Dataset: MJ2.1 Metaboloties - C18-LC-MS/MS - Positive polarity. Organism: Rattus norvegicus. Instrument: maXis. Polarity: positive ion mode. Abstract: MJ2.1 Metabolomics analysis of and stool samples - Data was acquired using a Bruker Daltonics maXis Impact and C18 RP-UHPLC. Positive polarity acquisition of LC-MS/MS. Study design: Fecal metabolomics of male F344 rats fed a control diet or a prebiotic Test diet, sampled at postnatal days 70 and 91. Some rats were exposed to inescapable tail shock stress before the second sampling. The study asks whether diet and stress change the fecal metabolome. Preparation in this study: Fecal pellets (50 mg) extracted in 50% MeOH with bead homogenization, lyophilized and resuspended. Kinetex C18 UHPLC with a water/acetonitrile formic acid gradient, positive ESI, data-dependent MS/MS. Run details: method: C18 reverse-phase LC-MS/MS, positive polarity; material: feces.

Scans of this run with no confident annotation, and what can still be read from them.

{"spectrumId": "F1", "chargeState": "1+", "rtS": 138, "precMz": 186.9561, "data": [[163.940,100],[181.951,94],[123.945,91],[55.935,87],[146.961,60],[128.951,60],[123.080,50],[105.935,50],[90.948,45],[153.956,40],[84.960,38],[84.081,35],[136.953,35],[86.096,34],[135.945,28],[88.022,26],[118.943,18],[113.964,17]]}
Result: Reads as inorganic or metal-containing ion.

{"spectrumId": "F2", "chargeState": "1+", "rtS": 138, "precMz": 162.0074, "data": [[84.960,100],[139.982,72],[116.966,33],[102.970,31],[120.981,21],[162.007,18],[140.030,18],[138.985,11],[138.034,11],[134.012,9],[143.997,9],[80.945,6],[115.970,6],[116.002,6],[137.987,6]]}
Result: Reads as inorganic or metal-containing ion.

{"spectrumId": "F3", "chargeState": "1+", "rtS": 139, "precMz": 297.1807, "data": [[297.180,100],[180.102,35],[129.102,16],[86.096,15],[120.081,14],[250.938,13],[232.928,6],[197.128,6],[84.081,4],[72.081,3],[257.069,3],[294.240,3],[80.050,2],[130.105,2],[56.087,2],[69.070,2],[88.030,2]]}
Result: Likely formula C15H24N2O4 ([M+H]+, ion C15H25N2O4+).
Peak formulas, by exact mass: 297.180 = C15H25N2O4+ precursor; 197.128 = C10H17N2O2+ (C5H8O2 lost); 180.102 = C10H14NO2+ (C5H11NO2 lost); 129.102 = C6H13N2O+ (C9H12O3 lost); 120.081 = C8H10N+ (C7H15NO4 lost); 86.096 = C5H12N+; 84.081 = C5H10N+; 80.050 = C5H6N+; 72.081 = C4H10N+; 69.070 = C5H9+

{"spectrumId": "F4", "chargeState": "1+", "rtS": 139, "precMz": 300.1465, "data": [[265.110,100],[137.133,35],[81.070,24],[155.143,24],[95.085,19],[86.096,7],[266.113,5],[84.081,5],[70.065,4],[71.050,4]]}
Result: Ion formula probably C11H26NO6S+.
Peak formulas, by exact mass: 265.110 = C11H21O5S+ (H2O + NH3 lost); 155.143 = C10H19O+ (CH7NO5S lost); 137.133 = C10H17+ (CH9NO6S lost); 95.085 = C7H11+; 81.070 = C6H9+; 71.050 = C4H7O+

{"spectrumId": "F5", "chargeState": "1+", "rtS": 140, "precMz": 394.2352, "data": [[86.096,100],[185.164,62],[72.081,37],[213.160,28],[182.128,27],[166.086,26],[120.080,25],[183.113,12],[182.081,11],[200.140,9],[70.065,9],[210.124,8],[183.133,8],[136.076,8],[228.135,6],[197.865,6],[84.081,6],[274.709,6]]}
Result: Likely formula C20H31N3O5 ([M+H]+, ion C20H32N3O5+).
Structure candidates for C20H31N3O5 [M+H]+, most likely first: Ile-Val-Tyr, CCC(C)C(N)C(=O)NC(C(=O)NC(Cc1ccc(O)cc1)C(=O)O)C(C)C, p=6%; Val-Ile-Tyr, CCC(C)C(NC(=O)C(N)C(C)C)C(=O)NC(Cc1ccc(O)cc1)C(=O)O, p=5%; something else, p=89%
Peak formulas, by exact mass: 213.160 = C11H21N2O2+ (C9H11NO3 lost); 210.124 = C10H16N3O2+ (C10H16O3 lost); 200.140 = C9H18N3O2+ (C11H14O3 lost); 185.164 = C10H21N2O+; 183.113 = C9H15N2O2+; 182.128 = C9H16N3O+; 182.081 = C9H12NO3+; 166.086 = C9H12NO2+; 136.076 = C8H10NO+; 120.080 = C8H10N+; 86.096 = C5H12N+; 84.081 = C5H10N+; 72.081 = C4H10N+; 70.065 = C4H8N+

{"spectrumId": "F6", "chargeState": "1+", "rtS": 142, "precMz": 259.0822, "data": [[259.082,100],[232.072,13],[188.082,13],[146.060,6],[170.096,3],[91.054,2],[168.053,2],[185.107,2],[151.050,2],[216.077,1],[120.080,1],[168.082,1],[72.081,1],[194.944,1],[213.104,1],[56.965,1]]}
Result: Likely formula C12H10N4O3 ([M+H]+, ion C12H11N4O3+). This scan alone may not settle the call.
Structure candidates for C12H10N4O3 [M+H]+, most likely first: 8-methoxy-7-methyl-1H-benzo[g]pteridine-2,4-dione, COc1cc2nc3[nH]c(=O)[nH]c(=O)c3nc2cc1C, p=9%; 11-hydroxylumichrome, Cc1cc2nc3[nH]c(=O)[nH]c(=O)c3nc2cc1CO, p=6%; something else, p=85%
Peak formulas, by exact mass: 259.082 = C12H11N4O3+ precursor; 232.072 = C11H10N3O3+ (HCN lost); 216.077 = C11H10N3O2+ (HNCO lost); 188.082 = C10H10N3O+ (C2HNO2 lost); 168.053 = C7H8N2O3+•; 151.050 = C7H7N2O2+ (C5H4N2O lost); 146.060 = C9H8NO+ (C3H3N3O2 lost); 91.054 = C7H7+ (C5H4N4O3 lost)

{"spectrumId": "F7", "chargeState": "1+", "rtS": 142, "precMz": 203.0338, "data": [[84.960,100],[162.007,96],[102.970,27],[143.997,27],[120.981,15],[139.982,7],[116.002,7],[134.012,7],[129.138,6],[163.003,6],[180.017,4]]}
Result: Reads as calcium adduct ion (CaC5H11N2O4+).

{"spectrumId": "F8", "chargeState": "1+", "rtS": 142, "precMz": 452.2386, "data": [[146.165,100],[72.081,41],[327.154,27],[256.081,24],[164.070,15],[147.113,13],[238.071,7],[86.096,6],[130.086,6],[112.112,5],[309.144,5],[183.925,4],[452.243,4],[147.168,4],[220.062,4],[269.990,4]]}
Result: By mass alone: 147.113 C6H15N2O2+, 146.165 C7H20N3+, 86.096 C5H12N+, 72.081 C4H10N+. Tentative formulas, best first: C22H34N3O7+ 0.43.

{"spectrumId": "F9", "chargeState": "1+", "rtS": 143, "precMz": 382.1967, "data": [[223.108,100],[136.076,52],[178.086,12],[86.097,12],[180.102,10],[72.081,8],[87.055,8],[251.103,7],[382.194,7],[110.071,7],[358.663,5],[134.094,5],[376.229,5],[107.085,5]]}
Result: Tentatively Ser-Tyr-Ile, CCC(C)C(NC(=O)C(Cc1ccc(O)cc1)NC(=O)C(N)CO)C(=O)O or a related isomer (C18H27N3O6, [M+H]+).
Structure candidates for C18H27N3O6 [M+H]+, most likely first: Ser-Tyr-Leu, CC(C)CC(NC(=O)C(Cc1ccc(O)cc1)NC(=O)C(N)CO)C(=O)O, p=7%; Ser-Tyr-Ile, CCC(C)C(NC(=O)C(Cc1ccc(O)cc1)NC(=O)C(N)CO)C(=O)O, p=7%; Tyr-Ser-Leu, CC(C)CC(NC(=O)C(CO)NC(=O)C(N)Cc1ccc(O)cc1)C(=O)O, p=3%; something else, p=83%
Peak formulas, by exact mass: 382.194 = C18H28N3O6+ precursor; 251.103 = C12H15N2O4+ (C6H13NO2 lost); 223.108 = C11H15N2O3+ (C7H13NO3 lost); 180.102 = C10H14NO2+; 178.086 = C10H12NO2+; 136.076 = C8H10NO+; 110.071 = C5H8N3+; 107.085 = C8H11+; 87.055 = C3H7N2O+; 86.097 = C5H12N+; 72.081 = C4H10N+

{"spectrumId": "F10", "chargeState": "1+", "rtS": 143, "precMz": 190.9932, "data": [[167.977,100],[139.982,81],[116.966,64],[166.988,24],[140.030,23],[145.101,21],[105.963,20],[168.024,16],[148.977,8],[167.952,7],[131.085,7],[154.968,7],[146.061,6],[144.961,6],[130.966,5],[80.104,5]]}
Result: Reads as inorganic or metal-containing ion.

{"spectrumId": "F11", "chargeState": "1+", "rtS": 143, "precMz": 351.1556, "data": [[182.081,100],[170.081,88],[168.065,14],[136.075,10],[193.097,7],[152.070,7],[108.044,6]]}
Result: By mass alone: 108.044 C6H6NO+. Tentative formulas, best first: C17H23N2O6+ 0.14.

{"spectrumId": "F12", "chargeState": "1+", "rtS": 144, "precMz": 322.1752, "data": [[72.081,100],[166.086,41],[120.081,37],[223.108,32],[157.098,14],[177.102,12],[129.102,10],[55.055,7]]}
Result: Likely Val-Gly-Phe, CC(C)C(N)C(=O)NCC(=O)NC(Cc1ccccc1)C(=O)O or a close isomer (C16H23N3O4, [M+H]+).
Structure candidates for C16H23N3O4 [M+H]+, most likely first: Val-Gly-Phe, CC(C)C(N)C(=O)NCC(=O)NC(Cc1ccccc1)C(=O)O, p=72%; something else, p=28%
Peak formulas, by exact mass: 223.108 = C11H15N2O3+ (C5H9NO lost); 177.102 = C10H13N2O+ (C6H11NO3 lost); 166.086 = C9H12NO2+ (C7H12N2O2 lost); 157.098 = C7H13N2O2+ (C9H11NO2 lost); 129.102 = C6H13N2O+ (C10H11NO3 lost); 120.081 = C8H10N+; 72.081 = C4H10N+; 55.055 = C4H7+

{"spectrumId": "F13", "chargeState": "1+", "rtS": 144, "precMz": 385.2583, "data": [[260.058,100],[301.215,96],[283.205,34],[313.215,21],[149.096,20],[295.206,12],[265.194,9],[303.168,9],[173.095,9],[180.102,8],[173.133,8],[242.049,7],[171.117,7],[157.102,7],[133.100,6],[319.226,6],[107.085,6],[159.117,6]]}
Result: Ion formula probably C21H37O6+. The call may need more than this one scan.
Peak formulas, by exact mass: 319.226 = C20H31O3+ (CH6O3 lost); 313.215 = C21H29O2+ (H8O4 lost); 301.215 = C20H29O2+ (CH8O4 lost); 295.206 = C21H27O+ (H10O5 lost); 283.205 = C20H27O+ (CH10O5 lost); 265.194 = C20H25+ (CH12O6 lost); 173.133 = C13H17+; 173.095 = C12H13O+; 171.117 = C13H15+; 159.117 = C12H15+; 157.102 = C12H13+; 149.096 = C10H13O+; 133.100 = C10H13+; 107.085 = C8H11+

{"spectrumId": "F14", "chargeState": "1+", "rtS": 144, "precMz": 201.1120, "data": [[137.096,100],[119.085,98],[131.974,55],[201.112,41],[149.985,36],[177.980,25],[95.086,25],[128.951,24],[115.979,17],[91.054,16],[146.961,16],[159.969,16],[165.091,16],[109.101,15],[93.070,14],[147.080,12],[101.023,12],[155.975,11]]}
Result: Likely formula C10H16O4 ([M+H]+, ion C10H17O4+).
Structure candidates, most likely first: 2-(cyclohexylmethyl)propanedioic acid, O=C(O)C(CC1CCCCC1)C(=O)O as [M+H]+, p=7%; Hydroxysebacic acid, O=C(O)CCCCCCC(O)CC(=O)O as [M+H-H2O]+, p=6%; something else, p=87%
Peak formulas, by exact mass: 201.112 = C10H17O4+ precursor; 165.091 = C10H13O2+ (2 H2O lost); 147.080 = C10H11O+ (3 H2O lost); 137.096 = C9H13O+ (CH2O2 + H2O lost); 119.085 = C9H11+ (CH6O4 lost); 109.101 = C8H13+ (C2H4O4 lost); 101.023 = C4H5O3+ (C6H12O lost); 95.086 = C7H11+ (C3H6O4 lost); 93.070 = C7H9+ (C3H8O4 lost); 91.054 = C7H7+ (C3H10O4 lost)

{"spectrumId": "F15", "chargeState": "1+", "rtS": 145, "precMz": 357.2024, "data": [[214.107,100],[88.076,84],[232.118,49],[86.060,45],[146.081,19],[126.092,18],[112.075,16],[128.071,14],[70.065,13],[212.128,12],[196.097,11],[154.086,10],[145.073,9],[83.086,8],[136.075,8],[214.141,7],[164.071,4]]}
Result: Ion formula probably C17H29N2O6+. This ion alone may not settle the call.
Peak formulas, by exact mass: 232.118 = C10H18NO5+ (C7H11NO lost); 214.107 = C10H16NO4+ (C7H13NO2 lost); 212.128 = C11H18NO3+ (C6H11NO3 lost); 196.097 = C10H14NO3+ (C7H15NO3 lost); 164.071 = C9H10NO2+ (C8H19NO4 lost); 154.086 = C8H12NO2+; 146.081 = C6H12NO3+; 136.075 = C8H10NO+; 128.071 = C6H10NO2+; 126.092 = C7H12NO+; 112.075 = C6H10NO+; 88.076 = C4H10NO+; 86.060 = C4H8NO+; 83.086 = C6H11+; 70.065 = C4H8N+

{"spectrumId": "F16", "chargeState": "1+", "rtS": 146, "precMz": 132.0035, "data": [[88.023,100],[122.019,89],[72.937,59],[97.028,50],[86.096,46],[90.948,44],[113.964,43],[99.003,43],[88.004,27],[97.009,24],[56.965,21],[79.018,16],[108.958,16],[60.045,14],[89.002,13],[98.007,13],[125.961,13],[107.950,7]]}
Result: Not annotated.

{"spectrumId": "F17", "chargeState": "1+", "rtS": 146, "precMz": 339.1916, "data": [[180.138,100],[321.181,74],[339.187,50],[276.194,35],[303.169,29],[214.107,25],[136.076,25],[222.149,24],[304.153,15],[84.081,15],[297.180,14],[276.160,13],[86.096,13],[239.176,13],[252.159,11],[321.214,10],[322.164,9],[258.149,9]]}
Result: Precursor loses H2O to 321.181. By mass alone: 86.096 C5H12N+, 84.081 C5H10N+. Commonly read as 84.081 (lysine or pipecolate immonium), though other structures fit.

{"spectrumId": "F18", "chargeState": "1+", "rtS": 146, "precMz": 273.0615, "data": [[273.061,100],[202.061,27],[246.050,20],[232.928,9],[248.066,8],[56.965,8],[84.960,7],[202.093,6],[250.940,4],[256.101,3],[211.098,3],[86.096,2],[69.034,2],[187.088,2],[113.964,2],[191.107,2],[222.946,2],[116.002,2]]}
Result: Reads as metal adduct ion.

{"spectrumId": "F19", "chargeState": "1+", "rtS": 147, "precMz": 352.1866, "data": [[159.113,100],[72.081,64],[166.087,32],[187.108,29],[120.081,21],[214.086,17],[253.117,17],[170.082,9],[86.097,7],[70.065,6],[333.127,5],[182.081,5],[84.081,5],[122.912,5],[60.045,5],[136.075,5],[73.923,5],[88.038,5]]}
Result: Tentatively Val-Ser-Phe, CC(C)C(N)C(=O)NC(CO)C(=O)NC(Cc1ccccc1)C(=O)O or a related isomer (C17H25N3O5, [M+H]+). Class: Polypeptides.
Structure candidates for C17H25N3O5 [M+H]+, most likely first: Val-Ser-Phe, CC(C)C(N)C(=O)NC(CO)C(=O)NC(Cc1ccccc1)C(=O)O, p=66%; Ser-Val-Phe, CC(C)C(NC(=O)C(N)CO)C(=O)NC(Cc1ccccc1)C(=O)O, p=4%; something else, p=30%
Peak formulas, by exact mass: 253.117 = C12H17N2O4+ (C5H9NO lost); 187.108 = C8H15N2O3+ (C9H11NO2 lost); 182.081 = C9H12NO3+ (C8H14N2O2 lost); 170.082 = C8H12NO3+ (C9H14N2O2 lost); 166.087 = C9H12NO2+ (C8H14N2O3 lost); 159.113 = C7H15N2O2+ (C10H11NO3 lost); 136.075 = C8H10NO+; 120.081 = C8H10N+; 86.097 = C5H12N+; 84.081 = C5H10N+; 72.081 = C4H10N+; 70.065 = C4H8N+; 60.045 = C2H6NO+

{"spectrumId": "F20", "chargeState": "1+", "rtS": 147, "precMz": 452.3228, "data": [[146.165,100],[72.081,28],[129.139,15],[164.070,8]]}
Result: By mass alone: 146.165 C7H20N3+, 129.139 C7H17N2+, 72.081 C4H10N+. Tentative formulas, best first: C23H42N5O4+ 0.47.

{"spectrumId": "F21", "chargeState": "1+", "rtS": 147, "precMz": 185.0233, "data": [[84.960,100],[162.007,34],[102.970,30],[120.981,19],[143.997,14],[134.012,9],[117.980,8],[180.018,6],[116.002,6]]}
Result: Reads as calcium adduct ion (CaC5H9N2O3+).

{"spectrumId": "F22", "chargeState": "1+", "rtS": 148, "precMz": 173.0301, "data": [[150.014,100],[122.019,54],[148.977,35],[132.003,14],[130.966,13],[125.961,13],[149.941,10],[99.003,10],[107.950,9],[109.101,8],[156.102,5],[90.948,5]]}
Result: Reads as inorganic or metal-containing ion. This scan alone may not settle the call.

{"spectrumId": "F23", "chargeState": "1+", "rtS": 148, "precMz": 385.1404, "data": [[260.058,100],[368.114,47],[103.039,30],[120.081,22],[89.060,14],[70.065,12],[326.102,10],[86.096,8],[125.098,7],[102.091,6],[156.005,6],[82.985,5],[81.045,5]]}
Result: Precursor loses NH3 to 368.114. Tentative formulas, best first: C15H26N2NaO6S+ 0.65. Top candidate: [M+Na]+ of C15H26N2O6S. If C15H26N2NaO6S+: assigned ions: 368.114 C15H23NNaO6S+, 326.102 C13H21NNaO5S+, 260.058 C10H14NO5S+, 120.081 C8H10N+, 103.039 C4H7O3+, 102.091 C5H12NO+, 89.060 C4H9O2+, 86.096 C5H12N+, 81.045 C4H5N2+, 70.065 C4H8N+.

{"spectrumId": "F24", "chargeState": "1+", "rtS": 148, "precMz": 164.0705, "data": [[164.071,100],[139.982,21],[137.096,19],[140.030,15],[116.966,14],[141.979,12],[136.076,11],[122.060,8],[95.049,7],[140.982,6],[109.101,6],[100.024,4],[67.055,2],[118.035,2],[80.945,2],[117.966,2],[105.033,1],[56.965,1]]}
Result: Ion formula probably C9H10NO2+. This ion alone may not settle the call.

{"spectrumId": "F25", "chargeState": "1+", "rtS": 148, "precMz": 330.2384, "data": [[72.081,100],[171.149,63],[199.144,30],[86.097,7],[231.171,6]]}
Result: Likely formula C16H31N3O4 ([M+H]+, ion C16H32N3O4+).
Structure candidates for C16H31N3O4 [M+H]+, most likely first: Val-Val-Leu, CC(C)CC(NC(=O)C(NC(=O)C(N)C(C)C)C(C)C)C(=O)O, p=29%; Val-Val-Ile, CCC(C)C(NC(=O)C(NC(=O)C(N)C(C)C)C(C)C)C(=O)O, p=18%; something else, p=53%
Peak formulas, by exact mass: 231.171 = C11H23N2O3+ (C5H9NO lost); 199.144 = C10H19N2O2+ (C6H13NO2 lost); 171.149 = C9H19N2O+ (C7H13NO3 lost); 86.097 = C5H12N+; 72.081 = C4H10N+
